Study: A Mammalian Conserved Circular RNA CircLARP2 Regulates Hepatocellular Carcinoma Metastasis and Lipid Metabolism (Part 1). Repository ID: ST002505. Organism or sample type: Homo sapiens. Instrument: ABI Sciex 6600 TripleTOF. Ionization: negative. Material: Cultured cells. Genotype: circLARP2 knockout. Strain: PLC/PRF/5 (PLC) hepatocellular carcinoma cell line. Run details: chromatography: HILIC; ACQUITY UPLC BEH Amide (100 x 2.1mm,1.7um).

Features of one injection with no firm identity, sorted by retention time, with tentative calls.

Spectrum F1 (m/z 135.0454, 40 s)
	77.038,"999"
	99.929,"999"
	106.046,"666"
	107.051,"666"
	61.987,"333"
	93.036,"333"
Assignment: The ion is C8H7O2-. Much of the strong signal is not assigned to this ion.

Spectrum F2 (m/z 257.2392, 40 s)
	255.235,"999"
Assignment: Tentative composition C16H31O2-. What was isolated is the M+2 isotope of that ion.

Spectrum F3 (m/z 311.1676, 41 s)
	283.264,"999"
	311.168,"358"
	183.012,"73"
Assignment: Tentative composition C17H27O3S-. This scan alone may not settle the call. Much of the strong signal is not assigned to this ion. The spectrum may be mixed.

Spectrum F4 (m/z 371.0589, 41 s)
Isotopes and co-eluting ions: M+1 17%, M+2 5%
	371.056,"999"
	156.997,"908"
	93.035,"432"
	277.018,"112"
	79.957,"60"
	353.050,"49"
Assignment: [M-H]- of C19H16O6S; best candidate, uncertain: 2-[hydroxy-bis(4-hydroxyphenyl)methyl]benzenesulfonic acid, O=S(=O)(O)c1ccccc1C(O)(c1ccc(O)cc1)c1ccc(O)cc1.
Ranked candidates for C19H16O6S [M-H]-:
- 2-[hydroxy-bis(4-hydroxyphenyl)methyl]benzenesulfonic acid, O=S(=O)(O)c1ccccc1C(O)(c1ccc(O)cc1)c1ccc(O)cc1 0.59
- other 0.41

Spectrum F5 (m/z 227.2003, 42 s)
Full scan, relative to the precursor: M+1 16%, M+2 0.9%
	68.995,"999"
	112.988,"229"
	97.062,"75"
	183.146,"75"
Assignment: Tentative composition C14H27O2-. This scan alone may not settle the call. Much of the strong signal is not assigned to this ion.

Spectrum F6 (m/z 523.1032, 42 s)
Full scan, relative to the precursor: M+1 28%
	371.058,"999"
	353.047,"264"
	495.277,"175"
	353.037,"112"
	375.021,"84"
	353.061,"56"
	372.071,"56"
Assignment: Formula candidates: C22H23N2O11S- 0.11.

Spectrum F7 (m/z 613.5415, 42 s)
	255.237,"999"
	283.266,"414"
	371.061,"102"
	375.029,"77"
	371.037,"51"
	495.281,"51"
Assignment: Tentative composition C37H73O6-. This scan alone may not settle the call. Much of the strong signal is not assigned to this ion.

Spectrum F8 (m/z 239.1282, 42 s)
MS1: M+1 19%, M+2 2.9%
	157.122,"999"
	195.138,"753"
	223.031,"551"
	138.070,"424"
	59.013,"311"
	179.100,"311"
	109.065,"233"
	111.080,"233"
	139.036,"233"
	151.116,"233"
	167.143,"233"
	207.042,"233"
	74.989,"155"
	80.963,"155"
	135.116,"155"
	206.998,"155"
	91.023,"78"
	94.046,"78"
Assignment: The ion is C13H19O4-. This scan alone may not settle the call. Much of the strong signal is not assigned to this ion.

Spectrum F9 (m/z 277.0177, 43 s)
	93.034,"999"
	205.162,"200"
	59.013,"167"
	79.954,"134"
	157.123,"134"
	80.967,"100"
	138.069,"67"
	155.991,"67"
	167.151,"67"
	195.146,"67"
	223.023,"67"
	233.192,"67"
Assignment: Tentative composition C13H9O5S-. This scan alone may not settle the call. The spectrum may be mixed.

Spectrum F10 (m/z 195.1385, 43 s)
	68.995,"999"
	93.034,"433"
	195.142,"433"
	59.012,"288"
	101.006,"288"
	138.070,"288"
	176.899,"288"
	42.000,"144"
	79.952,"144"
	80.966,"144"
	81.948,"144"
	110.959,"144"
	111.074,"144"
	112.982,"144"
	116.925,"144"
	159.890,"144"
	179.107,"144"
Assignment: Tentative composition C12H19O2-. Much of the strong signal is not assigned to this ion.

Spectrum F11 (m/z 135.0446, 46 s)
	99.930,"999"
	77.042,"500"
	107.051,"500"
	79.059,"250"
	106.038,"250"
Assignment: C8H7O2-; most likely C8H8O2 as [M-H]-. No structure assigned. Much of the strong signal is not assigned to this ion.

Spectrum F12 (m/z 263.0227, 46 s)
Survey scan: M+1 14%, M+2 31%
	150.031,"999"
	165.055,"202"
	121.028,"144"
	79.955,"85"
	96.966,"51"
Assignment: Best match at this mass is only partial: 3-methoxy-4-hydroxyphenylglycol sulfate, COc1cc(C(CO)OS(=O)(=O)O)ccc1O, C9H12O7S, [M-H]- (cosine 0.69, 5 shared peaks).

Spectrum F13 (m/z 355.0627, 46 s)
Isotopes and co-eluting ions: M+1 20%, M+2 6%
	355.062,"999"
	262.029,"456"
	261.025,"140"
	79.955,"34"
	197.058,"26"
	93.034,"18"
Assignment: Not annotated.

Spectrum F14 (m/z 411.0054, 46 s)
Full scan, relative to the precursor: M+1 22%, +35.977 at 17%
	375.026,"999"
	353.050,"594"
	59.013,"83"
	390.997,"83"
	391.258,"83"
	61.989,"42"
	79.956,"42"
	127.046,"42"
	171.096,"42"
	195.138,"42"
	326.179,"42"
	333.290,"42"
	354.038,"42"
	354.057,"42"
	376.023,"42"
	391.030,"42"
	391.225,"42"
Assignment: Mass differences fit HCl to 375.026. Low-mass fragments fit 59.013 C2H3O2-.

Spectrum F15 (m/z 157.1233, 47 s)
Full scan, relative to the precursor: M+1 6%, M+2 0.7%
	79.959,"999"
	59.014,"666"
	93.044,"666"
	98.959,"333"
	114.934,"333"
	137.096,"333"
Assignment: C9H17O2-; most likely C9H18O2 as [M-H]-. No structure assigned.

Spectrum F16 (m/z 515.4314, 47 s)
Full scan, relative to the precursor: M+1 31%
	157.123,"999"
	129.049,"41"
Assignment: Tentative composition C30H59O6-.

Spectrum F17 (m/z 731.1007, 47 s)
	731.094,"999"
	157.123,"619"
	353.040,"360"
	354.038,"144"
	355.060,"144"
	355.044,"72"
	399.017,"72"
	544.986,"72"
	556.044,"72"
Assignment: Formula candidates: C32H28O18P- 0.21.

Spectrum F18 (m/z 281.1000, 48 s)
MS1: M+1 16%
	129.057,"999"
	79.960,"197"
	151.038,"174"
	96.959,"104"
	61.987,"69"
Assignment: No confident match or formula.

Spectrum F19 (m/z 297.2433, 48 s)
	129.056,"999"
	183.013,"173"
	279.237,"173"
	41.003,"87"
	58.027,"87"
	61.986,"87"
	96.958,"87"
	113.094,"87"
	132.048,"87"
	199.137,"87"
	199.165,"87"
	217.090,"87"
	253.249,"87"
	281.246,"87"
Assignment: Tentative composition C18H33O3-. The spectrum may be mixed.

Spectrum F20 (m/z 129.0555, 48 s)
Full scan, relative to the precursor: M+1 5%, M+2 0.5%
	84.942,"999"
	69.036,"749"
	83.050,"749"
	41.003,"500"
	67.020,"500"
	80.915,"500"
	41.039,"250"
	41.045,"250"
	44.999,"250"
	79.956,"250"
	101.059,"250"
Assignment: The ion is C6H9O3-. Much of the strong signal is not assigned to this ion.

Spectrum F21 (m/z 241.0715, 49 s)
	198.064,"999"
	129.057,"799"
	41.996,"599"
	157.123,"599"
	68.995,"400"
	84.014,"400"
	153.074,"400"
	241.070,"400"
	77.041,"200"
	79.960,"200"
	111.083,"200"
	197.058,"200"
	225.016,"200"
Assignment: The ion is C12H9N4O2-. This scan alone may not settle the call. Much of the strong signal is not assigned to this ion. The spectrum may be mixed.

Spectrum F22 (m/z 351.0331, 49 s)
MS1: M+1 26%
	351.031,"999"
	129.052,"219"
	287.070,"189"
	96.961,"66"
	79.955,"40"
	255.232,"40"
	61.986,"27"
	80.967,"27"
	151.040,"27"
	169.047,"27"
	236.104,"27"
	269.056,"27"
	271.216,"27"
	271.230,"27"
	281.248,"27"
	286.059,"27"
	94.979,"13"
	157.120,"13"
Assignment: Tentative composition C19H11O5S-.

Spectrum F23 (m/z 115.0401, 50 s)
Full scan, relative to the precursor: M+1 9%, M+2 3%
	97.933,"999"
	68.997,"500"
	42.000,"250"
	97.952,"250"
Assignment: C5H7O3-; most likely C5H8O3 as [M-H]-. No structure assigned. Much of the strong signal is not assigned to this ion.

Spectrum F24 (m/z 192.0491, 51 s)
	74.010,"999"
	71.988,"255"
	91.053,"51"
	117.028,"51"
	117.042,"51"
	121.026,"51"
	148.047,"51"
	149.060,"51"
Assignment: The ion is C10H10NOS-. This scan alone may not settle the call. Much of the strong signal is not assigned to this ion.

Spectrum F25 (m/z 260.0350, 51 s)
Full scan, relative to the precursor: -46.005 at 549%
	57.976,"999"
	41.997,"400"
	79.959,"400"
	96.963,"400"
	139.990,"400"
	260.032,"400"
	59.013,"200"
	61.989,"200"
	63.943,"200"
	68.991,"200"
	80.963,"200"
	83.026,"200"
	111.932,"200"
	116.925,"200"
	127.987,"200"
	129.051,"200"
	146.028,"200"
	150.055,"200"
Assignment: Low-mass fragments fit 83.026 C3H3N2O-, 59.013 C2H3O2-.
